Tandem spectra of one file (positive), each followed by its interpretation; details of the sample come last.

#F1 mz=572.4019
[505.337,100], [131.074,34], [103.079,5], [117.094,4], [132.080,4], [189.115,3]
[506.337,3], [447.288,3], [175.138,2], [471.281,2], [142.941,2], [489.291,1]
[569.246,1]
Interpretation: Composition C27H58NO11+; not identified further. This scan alone may not settle the call. Confidence 0.92. Eluted at 5.5 min.

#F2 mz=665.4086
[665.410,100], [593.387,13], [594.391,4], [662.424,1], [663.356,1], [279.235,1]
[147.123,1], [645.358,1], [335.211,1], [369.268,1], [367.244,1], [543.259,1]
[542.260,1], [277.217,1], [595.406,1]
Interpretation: Ranked ion formulas (unconfirmed): C40H57O8+, score 0.21. Eluted at 5.5 min.

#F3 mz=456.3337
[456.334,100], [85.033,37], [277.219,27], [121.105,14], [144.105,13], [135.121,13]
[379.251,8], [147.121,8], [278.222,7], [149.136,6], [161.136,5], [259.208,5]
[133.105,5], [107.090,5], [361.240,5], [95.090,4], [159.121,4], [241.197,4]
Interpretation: Main product ions: 379.251 C22H35O5+, 361.240 C22H33O4+, 277.219 C18H29O2+, 241.197 C18H25+. Tentative composition C25H46NO6+. Eluted at 5.6 min.

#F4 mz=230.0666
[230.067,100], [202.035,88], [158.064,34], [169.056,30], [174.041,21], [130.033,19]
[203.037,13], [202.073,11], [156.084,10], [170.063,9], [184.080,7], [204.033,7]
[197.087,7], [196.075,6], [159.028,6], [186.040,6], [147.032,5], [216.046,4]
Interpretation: Tentative composition C13H12NOS+. This scan alone may not settle the call. Eluted at 5.6 min.

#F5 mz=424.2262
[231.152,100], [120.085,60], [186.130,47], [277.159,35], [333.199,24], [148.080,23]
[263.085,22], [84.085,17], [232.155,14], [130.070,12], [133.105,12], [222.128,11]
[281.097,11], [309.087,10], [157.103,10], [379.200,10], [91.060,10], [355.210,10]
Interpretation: Ion C24H30N3O4+, likely [M+H]+ of C24H29N3O4; structure open. Class: Carboxylic acids and derivatives. This scan alone may not settle the call. Confidence 0.70. Eluted at 5.6 min.

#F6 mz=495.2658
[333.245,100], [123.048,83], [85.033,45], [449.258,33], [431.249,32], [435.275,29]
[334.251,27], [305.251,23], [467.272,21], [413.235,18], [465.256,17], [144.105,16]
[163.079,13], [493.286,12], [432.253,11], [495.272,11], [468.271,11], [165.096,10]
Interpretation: Losses from the precursor: CO to 467.272, CH2O to 465.256, CH2O2 to 449.258, CH2O2 + H2O to 431.249. Eluted at 5.7 min.

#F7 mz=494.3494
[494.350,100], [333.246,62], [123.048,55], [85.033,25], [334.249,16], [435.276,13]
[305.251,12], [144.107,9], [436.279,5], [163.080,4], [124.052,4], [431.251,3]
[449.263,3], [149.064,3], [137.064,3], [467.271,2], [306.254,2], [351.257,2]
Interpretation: Tentative composition C28H48NO6+. This scan alone may not settle the call. Eluted at 5.7 min.

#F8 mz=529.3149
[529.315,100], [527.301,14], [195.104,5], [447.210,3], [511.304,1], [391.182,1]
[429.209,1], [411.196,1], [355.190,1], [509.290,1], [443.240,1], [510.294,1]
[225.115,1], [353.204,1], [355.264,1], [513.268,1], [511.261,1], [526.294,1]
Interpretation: Tentative composition C29H46NaO7+. This scan alone may not settle the call. Eluted at 5.7 min.

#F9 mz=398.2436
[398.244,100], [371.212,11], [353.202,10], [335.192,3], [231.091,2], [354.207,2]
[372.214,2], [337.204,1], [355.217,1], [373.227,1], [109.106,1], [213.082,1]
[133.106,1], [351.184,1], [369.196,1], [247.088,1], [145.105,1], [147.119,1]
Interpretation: Tentative composition C21H33N3NaO3+. This ion alone may not settle the call. Eluted at 5.7 min.

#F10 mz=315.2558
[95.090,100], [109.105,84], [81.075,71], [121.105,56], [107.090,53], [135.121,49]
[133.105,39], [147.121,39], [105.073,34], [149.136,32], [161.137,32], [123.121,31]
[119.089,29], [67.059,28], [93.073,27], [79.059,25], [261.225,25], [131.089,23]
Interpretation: Ion C18H35O4+, likely [M+H]+ of C18H34O4; structure open. Some main peaks are unassigned, so the spectrum may be mixed. Eluted at 5.8 min.

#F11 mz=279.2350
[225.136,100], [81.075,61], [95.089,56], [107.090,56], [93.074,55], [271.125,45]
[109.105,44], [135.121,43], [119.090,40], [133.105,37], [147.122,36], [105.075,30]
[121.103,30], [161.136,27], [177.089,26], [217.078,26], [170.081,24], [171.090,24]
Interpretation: Tentative composition C18H31O2+. This ion alone may not settle the call. Some main peaks are unassigned, so the spectrum may be mixed. Eluted at 5.8 min.

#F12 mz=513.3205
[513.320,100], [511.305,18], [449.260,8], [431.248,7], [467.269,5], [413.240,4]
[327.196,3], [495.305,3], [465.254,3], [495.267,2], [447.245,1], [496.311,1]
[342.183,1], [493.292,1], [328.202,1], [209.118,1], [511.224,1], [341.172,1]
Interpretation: Tentative composition C29H46NaO6+. This scan alone may not settle the call. Eluted at 5.8 min.

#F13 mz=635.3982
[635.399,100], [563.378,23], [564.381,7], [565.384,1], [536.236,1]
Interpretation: Ion C30H60NaO12+, likely [M+Na]+ of C30H60O12; structure open. This ion alone may not settle the call. Confidence 0.76. Eluted at 5.8 min.

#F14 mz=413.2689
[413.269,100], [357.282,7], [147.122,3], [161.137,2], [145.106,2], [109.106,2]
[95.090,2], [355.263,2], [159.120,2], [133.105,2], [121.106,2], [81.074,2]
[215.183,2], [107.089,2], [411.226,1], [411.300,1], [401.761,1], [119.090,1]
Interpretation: Composition C24H38NaO4+; not identified further. This scan alone may not settle the call. Eluted at 5.8 min.

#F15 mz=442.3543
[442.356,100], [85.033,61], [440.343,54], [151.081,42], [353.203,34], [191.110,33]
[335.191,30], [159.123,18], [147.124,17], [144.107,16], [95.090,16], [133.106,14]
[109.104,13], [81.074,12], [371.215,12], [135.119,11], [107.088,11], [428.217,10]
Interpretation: Tentative composition C25H48NO5+. This scan alone may not settle the call. Some main peaks are unassigned, so the spectrum may be mixed. Eluted at 5.9 min.

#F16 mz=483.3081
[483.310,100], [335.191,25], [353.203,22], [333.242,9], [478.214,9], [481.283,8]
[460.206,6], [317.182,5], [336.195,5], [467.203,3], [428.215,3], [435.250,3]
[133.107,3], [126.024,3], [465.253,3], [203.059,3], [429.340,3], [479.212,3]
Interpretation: No confident match or formula. Eluted at 6.0 min.

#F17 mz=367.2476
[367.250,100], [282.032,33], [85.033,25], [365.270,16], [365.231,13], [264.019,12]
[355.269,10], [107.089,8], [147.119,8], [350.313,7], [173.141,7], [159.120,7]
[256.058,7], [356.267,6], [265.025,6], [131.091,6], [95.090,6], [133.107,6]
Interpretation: Tentative composition C21H35O5+. This scan alone may not settle the call. Eluted at 6.0 min.

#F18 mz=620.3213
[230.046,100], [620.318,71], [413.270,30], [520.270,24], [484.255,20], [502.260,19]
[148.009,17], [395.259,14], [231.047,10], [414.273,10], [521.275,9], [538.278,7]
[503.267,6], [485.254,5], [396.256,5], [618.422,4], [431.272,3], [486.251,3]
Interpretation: Ranked ion formulas (unconfirmed): C29H51NO11P+, score 0.17. Eluted at 6.0 min.

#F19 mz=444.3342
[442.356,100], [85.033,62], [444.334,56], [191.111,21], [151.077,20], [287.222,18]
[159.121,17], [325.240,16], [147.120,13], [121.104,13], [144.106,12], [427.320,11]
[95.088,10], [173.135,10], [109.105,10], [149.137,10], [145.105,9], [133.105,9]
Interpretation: Fragments: 325.240 C19H33O4+, 287.222 C16H31O4+, 151.077 C9H11O2+. Tentative composition C24H46NO6+. Some main peaks are unassigned, so the spectrum may be mixed. Eluted at 6.0 min.

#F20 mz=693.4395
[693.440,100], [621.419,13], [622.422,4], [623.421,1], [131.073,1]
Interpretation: Ion C33H66NaO13+, likely [M+Na]+ of C33H66O13; structure open. This ion alone may not settle the call. Confidence 0.70. Eluted at 6.0 min.

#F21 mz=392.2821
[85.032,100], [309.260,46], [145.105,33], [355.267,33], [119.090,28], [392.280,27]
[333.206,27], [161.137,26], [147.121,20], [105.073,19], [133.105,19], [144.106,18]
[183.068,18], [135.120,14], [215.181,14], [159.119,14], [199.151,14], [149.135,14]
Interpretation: Assigned ions: 333.206 C20H29O4+, 215.181 C16H23+, 159.119 C12H15+. Tentative composition C23H38NO4+. Some main peaks are unassigned, so the spectrum may be mixed. Eluted at 6.0 min.

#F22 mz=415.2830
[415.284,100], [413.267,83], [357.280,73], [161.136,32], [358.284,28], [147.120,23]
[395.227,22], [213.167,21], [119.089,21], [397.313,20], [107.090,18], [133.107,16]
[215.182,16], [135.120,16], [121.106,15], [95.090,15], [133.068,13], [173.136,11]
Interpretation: Composition C24H40NaO4+; not identified further. This scan alone may not settle the call. Eluted at 6.2 min.

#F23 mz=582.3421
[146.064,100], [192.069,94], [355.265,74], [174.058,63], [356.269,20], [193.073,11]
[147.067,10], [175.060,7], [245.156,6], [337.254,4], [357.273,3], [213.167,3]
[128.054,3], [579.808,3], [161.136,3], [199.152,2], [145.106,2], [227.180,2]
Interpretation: Composition C34H48NO7+; not identified further. This scan alone may not settle the call. Some main peaks are unassigned, so the spectrum may be mixed. Eluted at 6.3 min.

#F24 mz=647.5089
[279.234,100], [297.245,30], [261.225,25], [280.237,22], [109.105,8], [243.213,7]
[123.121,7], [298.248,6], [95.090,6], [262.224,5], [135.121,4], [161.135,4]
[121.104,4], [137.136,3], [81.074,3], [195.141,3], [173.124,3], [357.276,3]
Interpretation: Main product ions: 297.245 C18H33O3+, 279.234 C18H31O2+, 261.225 C18H29O+, 243.213 C18H27+. Tentative composition C36H71O9+. Confidence 0.57. Eluted at 6.3 min.

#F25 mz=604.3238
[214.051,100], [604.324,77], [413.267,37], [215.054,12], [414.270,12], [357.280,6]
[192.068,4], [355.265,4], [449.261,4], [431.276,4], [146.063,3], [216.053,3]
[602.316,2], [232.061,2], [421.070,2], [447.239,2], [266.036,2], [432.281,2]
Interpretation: Tentative composition C34H47NNaO7+. Confidence 0.64. Eluted at 6.3 min.
Structure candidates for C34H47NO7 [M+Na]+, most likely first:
CC(CCC(=O)O)C1CCC2C3C(O)CC4CC(OC(=O)CC5C(=O)Nc6ccccc65)CCC4(C)C3CC(O)C12C (in silico) (23%)
not listed (77%)

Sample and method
Organism or sample type: Mus musculus
Acquired on: impact
Sample: infection phase: post; treatment: Trypanosoma cruzi infection (CL+Luc); material: feces; extract: 50% methanol; latitude and longitude as deposited: 32.84 N, 117.26 W; method: LC-MS C18 positive ESI, maXis Impact; time: day 10 post-infection; health: Chagas disease (infected)
Keywords: Chagas, fecal, Trypanosoma cruzi
